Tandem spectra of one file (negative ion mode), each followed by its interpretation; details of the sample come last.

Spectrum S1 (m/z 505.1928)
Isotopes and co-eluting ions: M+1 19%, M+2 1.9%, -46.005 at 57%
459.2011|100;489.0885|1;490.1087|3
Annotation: Ion formula probably C22H33O13-. A better scan would help confirm this. Some main peaks are unassigned, so the spectrum may be mixed. RT = 2549 s Energy setting: 35.

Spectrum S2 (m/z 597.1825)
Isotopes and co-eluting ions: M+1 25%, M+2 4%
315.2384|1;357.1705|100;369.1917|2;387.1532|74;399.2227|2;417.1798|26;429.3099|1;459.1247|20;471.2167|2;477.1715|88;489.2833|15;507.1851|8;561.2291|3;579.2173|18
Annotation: Ion formula probably C27H33O15-. A better scan would help confirm this. RT = 2551 s Energy setting: 35.

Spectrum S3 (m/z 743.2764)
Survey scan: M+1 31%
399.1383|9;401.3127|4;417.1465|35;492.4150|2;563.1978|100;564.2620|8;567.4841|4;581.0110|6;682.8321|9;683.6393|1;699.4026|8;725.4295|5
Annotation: Ion formula probably C34H47O18-. RT = 2555 s Energy setting: 35.
Peak assignments: 563.1978 C24H35O15-; 399.1383 C29H19O2-

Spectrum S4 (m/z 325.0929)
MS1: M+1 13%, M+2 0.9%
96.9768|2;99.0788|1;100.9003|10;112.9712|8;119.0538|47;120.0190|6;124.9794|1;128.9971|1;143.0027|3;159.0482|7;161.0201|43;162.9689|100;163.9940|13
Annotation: Ion formula probably C15H17O8-. Another ion of the same compound would help confirm this. Some main peaks are unassigned, so the spectrum may be mixed. RT = 2556 s Energy setting: 35.

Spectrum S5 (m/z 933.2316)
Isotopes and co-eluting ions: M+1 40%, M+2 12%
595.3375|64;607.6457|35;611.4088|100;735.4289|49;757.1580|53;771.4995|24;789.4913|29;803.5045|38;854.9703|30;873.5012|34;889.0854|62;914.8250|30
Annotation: Ion formula probably C42H45O24-. A better scan would help confirm this. Some main peaks are unassigned, so the spectrum may be mixed. RT = 2568 s Energy setting: 35.

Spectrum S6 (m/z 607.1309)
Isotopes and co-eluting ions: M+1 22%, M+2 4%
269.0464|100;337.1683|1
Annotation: Ion formula probably C27H27O16-. RT = 2576 s Energy setting: 35.
Peak assignments: 269.0464 C15H9O5-

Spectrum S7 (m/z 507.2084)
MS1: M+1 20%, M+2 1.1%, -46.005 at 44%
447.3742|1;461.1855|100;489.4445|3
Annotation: Ion formula C22H35O13-; adduct and structure open. A better scan would help confirm this. Some main peaks are unassigned, so the spectrum may be mixed. RT = 2580 s Energy setting: 35.

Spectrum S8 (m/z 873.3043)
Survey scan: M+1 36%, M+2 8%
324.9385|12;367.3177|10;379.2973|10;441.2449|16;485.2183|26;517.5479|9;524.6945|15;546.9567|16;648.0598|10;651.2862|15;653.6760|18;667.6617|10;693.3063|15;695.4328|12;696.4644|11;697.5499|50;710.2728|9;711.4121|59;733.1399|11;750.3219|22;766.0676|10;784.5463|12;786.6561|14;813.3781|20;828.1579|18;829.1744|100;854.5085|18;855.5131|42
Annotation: Ion formula probably C39H53O22-. A better scan would help confirm this. Some main peaks are unassigned, so the spectrum may be mixed. RT = 2584 s Energy setting: 35.

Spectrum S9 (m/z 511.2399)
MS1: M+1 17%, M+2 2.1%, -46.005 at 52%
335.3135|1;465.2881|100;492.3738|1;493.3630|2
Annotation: Ion formula probably C22H39O13-. Another ion of the same compound would help confirm this. Some main peaks are unassigned, so the spectrum may be mixed. RT = 2590 s Energy setting: 35.

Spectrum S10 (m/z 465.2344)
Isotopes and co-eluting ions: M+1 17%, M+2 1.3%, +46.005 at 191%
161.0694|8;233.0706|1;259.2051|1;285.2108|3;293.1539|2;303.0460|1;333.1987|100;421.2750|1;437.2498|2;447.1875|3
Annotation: Ion formula probably C21H37O11-. A better scan would help confirm this. Some main peaks are unassigned, so the spectrum may be mixed. RT = 2590 s Energy setting: 35.

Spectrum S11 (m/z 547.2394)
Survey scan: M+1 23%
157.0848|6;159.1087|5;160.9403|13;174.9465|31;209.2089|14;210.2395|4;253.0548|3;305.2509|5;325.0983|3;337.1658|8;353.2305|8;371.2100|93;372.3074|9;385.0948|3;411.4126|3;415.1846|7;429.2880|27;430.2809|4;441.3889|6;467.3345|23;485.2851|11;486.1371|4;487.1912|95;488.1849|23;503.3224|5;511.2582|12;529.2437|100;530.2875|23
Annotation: Ion formula probably C25H39O13-. A better scan would help confirm this. Some main peaks are unassigned, so the spectrum may be mixed. RT = 2598 s Energy setting: 35.

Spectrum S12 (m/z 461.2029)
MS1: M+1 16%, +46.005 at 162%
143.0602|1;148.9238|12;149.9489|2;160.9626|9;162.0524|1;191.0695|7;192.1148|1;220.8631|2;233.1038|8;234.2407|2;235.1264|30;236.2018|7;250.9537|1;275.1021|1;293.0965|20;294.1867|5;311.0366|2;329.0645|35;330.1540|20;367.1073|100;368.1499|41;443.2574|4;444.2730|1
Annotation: Ion formula probably C21H33O11-. Another ion of the same compound would help confirm this. Some main peaks are unassigned, so the spectrum may be mixed. RT = 2601 s Energy setting: 35.

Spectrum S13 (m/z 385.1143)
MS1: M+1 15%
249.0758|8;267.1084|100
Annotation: Ion formula probably C17H21O10-. A better scan would help confirm this. RT = 2609 s Energy setting: 35.

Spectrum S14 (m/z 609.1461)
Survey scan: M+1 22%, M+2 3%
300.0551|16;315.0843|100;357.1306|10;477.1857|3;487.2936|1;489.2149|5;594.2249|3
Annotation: Ion formula C27H29O16-; adduct and structure open. A better scan would help confirm this. RT = 2609 s Energy setting: 35.

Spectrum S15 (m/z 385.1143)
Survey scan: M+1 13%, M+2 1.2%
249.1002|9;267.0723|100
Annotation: Ion formula probably C17H21O10-. A better scan would help confirm this. RT = 2611 s Energy setting: 35.
Peak assignments: 267.0723 C9H15O9-

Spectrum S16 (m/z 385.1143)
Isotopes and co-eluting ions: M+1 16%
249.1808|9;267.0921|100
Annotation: Ion formula probably C17H21O10-. A better scan would help confirm this. Some main peaks are unassigned, so the spectrum may be mixed. RT = 2613 s Energy setting: 35.

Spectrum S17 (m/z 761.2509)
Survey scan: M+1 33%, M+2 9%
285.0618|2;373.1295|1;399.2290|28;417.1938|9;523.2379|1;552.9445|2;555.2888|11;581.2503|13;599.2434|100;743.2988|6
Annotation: Ion formula C33H45O20-; adduct and structure open. A better scan would help confirm this. RT = 2613 s Energy setting: 35.

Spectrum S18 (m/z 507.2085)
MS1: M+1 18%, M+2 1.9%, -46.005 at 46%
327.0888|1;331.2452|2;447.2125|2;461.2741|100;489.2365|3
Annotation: Ion formula probably C22H35O13-. A better scan would help confirm this. Some main peaks are unassigned, so the spectrum may be mixed. RT = 2614 s Energy setting: 35.

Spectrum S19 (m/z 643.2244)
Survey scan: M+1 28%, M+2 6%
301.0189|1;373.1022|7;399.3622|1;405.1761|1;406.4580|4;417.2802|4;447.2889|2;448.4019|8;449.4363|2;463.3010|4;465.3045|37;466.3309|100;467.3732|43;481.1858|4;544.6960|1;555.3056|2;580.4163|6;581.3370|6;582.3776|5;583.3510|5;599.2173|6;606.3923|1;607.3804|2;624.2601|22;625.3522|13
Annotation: Ion formula probably C29H39O16-. Some main peaks are unassigned, so the spectrum may be mixed. RT = 2629 s Energy setting: 35.

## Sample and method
Listed for the study as a whole: Petroselinum crispum, blank sample
Instrument: LTQ-FT (Thermo Fisher Scientific)
Sample metadata: treatment: greenhouse grown, 34S labeled; organism: Petroselinum crispum; cultivar: Paramount; tissue: shoot
Data set: LC-MS analysis of parsley
